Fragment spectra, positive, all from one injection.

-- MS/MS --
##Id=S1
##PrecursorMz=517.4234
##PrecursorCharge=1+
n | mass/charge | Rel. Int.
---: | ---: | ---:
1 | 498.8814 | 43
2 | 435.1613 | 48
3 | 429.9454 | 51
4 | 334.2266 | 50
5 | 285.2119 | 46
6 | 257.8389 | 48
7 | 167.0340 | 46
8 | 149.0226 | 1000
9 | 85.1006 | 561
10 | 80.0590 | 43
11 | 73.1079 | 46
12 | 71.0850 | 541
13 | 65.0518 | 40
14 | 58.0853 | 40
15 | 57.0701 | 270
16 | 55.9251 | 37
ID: Ion formula probably C33H57O4+. Estimated probability 0.66. Retention time: 11.9 min.
Peak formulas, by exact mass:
  m/z 167.0340 C8H7O4+
  m/z 149.0226 C8H5O3+
  m/z 85.1006 C6H13+
  m/z 71.0850 C5H11+
  m/z 57.0701 C4H9+

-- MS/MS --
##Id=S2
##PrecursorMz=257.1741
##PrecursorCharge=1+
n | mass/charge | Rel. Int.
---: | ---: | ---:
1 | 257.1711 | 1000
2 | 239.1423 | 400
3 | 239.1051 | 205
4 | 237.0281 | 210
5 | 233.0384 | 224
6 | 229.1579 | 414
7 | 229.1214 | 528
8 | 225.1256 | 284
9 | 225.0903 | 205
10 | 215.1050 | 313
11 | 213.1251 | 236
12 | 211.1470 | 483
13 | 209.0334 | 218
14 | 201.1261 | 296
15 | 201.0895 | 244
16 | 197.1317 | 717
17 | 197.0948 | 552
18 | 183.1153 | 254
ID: Ion formula probably C14H25O4+. This spectrum alone may not be enough to confirm it. Retention time: 9.0 min.

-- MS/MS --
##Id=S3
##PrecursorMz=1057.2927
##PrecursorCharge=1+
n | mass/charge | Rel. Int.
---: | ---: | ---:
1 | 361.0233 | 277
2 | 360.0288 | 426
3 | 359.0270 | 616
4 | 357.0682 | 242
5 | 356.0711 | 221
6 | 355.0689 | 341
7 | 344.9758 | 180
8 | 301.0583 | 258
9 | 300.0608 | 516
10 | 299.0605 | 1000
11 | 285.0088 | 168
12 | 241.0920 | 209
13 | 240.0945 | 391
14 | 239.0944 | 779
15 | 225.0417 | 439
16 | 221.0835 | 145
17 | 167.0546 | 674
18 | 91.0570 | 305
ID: Reads as siloxane background ion. Estimated probability 0.95. Retention time: 12.8 min.

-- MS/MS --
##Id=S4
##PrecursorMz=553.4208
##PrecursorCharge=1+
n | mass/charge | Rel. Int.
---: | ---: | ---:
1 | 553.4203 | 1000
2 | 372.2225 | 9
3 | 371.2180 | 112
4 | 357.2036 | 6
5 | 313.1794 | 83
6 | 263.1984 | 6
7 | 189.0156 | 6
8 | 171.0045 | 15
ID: Likely formula C34H58O4 ([M+Na]+, ion C34H58NaO4+). Likely class: Benzene and substituted derivatives. A better scan would help confirm this. Estimated probability 0.76. Retention time: 13.0 min.
Possible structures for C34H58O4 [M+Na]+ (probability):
  0.19 Ditridecyl phthalate, CCCCCCCCCCCCCOC(=O)c1ccccc1C(=O)OCCCCCCCCCCCCC
  0.09 bis(2,4,6,8-tetramethylnonyl) benzene-1,2-dicarboxylate, CC(C)CC(C)CC(C)CC(C)COC(=O)c1ccccc1C(=O)OCC(C)CC(C)CC(C)CC(C)C
  0.05 bis(11-methyldodecyl) benzene-1,2-dicarboxylate, CC(C)CCCCCCCCCCOC(=O)c1ccccc1C(=O)OCCCCCCCCCCC(C)C
  0.03 CCCCCCCCCC(CC)COC(=O)c1ccccc1C(=O)OCC(CC)CCCCCCCCC
  0.64 something else
Peak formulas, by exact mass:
  m/z 553.4203 precursor
  m/z 371.2180 C21H32NaO4+ (loss of C13H26)
  m/z 263.1984 C17H27O2+
  m/z 189.0156 C8H6NaO4+

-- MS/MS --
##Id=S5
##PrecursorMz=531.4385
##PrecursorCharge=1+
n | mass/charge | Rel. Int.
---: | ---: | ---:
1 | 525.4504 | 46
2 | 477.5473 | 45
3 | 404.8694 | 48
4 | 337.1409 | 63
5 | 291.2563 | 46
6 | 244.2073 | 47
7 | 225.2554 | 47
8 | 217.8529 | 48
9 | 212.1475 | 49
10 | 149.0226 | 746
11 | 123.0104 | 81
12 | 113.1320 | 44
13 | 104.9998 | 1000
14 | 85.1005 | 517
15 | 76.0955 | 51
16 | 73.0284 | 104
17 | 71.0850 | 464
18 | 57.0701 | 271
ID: By mass alone: 85.1005 C6H13+, 73.0284 C3H5O2+, 71.0850 C5H11+, 57.0701 C4H9+. Retention time: 13.0 min.

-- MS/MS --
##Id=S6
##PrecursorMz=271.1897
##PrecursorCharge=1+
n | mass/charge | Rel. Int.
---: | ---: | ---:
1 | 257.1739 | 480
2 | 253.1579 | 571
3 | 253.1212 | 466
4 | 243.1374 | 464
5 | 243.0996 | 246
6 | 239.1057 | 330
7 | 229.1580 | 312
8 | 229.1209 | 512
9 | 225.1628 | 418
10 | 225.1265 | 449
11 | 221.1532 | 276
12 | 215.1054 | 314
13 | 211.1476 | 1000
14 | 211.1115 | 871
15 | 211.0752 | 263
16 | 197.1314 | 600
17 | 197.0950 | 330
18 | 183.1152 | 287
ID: Composition C15H27O4+; not identified further. This ion alone may not settle the call. Retention time: 9.0 min.

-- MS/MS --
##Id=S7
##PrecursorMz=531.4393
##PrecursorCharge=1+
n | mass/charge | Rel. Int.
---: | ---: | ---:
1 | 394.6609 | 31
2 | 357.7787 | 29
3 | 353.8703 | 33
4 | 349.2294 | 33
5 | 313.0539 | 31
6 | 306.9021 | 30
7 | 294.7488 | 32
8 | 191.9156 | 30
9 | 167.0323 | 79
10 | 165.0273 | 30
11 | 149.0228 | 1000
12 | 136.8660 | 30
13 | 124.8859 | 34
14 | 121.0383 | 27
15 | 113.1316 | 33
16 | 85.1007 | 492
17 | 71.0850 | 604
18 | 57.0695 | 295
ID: Ion formula probably C34H59O4+. Estimated probability 0.81. Retention time: 12.6 min.
Peak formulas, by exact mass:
  m/z 167.0323 C8H7O4+
  m/z 149.0228 C8H5O3+
  m/z 85.1007 C6H13+
  m/z 71.0850 C5H11+
  m/z 57.0695 C4H9+

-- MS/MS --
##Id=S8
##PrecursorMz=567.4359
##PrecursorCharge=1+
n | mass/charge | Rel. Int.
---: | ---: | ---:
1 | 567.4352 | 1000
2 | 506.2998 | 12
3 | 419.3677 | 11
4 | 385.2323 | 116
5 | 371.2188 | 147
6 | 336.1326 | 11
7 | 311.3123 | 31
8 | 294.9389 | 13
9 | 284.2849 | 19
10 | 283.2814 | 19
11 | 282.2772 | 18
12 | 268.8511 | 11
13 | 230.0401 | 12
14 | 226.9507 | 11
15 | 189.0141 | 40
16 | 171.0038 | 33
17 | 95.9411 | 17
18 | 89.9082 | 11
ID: Ion formula probably C35H60NaO4+. A better scan would help confirm this. Retention time: 13.1 min.

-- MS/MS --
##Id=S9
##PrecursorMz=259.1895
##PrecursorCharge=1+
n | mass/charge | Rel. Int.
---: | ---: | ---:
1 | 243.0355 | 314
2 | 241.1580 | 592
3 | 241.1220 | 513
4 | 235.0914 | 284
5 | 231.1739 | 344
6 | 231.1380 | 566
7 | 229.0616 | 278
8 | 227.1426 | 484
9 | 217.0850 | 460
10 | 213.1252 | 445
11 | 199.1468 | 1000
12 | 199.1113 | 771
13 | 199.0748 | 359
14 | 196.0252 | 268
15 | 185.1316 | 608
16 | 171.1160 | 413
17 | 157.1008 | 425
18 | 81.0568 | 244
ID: Unknown. Retention time: 9.7 min.

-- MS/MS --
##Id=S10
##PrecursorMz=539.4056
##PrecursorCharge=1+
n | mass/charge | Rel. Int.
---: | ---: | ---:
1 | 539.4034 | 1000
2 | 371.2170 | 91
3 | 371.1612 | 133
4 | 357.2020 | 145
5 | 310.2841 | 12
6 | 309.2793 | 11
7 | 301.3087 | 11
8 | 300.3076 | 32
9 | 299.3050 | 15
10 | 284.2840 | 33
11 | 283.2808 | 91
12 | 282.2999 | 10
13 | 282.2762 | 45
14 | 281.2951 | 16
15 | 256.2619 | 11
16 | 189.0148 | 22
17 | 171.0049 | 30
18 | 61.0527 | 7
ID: Composition C33H56NaO4+; not identified further. A better scan would help confirm this. Retention time: 11.3 min.

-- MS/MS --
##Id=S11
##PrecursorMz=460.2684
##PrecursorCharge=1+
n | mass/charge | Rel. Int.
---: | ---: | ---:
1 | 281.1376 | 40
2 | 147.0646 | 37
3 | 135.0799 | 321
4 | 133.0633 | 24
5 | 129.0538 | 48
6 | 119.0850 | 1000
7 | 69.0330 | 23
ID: Ion formula probably C26H38NO6+. A better scan would help confirm this. Estimated probability 0.70. Retention time: 8.6 min.
Peak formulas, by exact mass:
  m/z 135.0799 C9H11O+
  m/z 129.0538 C6H9O3+
  m/z 119.0850 C9H11+

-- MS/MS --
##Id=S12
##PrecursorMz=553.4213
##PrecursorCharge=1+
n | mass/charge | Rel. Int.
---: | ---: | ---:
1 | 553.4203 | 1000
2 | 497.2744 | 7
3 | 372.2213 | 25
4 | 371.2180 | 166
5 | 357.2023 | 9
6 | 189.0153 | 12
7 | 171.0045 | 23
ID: Ion formula probably C34H58NaO4+. Estimated probability 0.52. Retention time: 12.6 min.
Possible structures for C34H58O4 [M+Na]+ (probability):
  0.26 Ditridecyl phthalate, CCCCCCCCCCCCCOC(=O)c1ccccc1C(=O)OCCCCCCCCCCCCC
  0.05 bis(2,4,6,8-tetramethylnonyl) benzene-1,2-dicarboxylate, CC(C)CC(C)CC(C)CC(C)COC(=O)c1ccccc1C(=O)OCC(C)CC(C)CC(C)CC(C)C
  0.03 CCCCCCCCCC(CC)COC(=O)c1ccccc1C(=O)OCC(CC)CCCCCCCCC
  0.66 something else
Peak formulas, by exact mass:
  m/z 553.4203 precursor
  m/z 371.2180 C21H32NaO4+ (loss of C13H26)
  m/z 357.2023 C20H30NaO4+ (loss of C14H28)
  m/z 189.0153 C8H6NaO4+

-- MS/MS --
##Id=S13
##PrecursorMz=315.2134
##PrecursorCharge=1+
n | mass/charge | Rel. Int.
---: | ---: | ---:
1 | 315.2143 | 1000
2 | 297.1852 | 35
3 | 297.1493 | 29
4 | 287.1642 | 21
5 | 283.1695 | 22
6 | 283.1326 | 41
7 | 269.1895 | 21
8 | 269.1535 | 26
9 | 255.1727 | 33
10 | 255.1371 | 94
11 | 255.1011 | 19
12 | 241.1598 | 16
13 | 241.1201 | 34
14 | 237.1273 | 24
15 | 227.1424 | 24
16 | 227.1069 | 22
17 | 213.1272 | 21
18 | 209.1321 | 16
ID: Unassigned. Retention time: 8.9 min.

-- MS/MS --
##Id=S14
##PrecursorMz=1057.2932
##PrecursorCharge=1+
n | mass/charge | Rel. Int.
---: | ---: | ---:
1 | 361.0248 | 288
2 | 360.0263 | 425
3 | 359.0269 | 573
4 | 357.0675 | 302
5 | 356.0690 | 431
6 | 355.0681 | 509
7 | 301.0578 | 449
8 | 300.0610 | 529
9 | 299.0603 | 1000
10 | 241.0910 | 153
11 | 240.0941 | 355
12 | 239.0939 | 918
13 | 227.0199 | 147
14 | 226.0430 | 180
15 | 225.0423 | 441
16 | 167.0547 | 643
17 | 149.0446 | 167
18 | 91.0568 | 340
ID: Reads as siloxane background ion. Estimated probability 0.95. Retention time: 11.1 min.

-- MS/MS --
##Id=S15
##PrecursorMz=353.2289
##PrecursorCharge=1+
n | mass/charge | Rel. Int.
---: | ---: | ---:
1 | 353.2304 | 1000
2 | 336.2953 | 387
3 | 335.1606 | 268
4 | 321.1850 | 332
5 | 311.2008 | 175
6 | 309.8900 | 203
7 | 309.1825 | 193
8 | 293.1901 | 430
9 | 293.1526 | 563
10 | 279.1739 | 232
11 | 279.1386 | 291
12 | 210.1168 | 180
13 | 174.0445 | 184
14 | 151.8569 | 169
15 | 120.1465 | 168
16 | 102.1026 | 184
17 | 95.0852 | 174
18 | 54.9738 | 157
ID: Ion formula probably C18H34NaO5+. This ion alone may not settle the call. Retention time: 9.7 min.

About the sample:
Source given for the study: environmental samples
Acquired on: Q Exactive
Material: deep seawater dissolved organic matter
Setting: Station M, Pacific, deep water (>500 m)
Project: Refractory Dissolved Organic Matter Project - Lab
Keywords: dissolved organic matter
Repository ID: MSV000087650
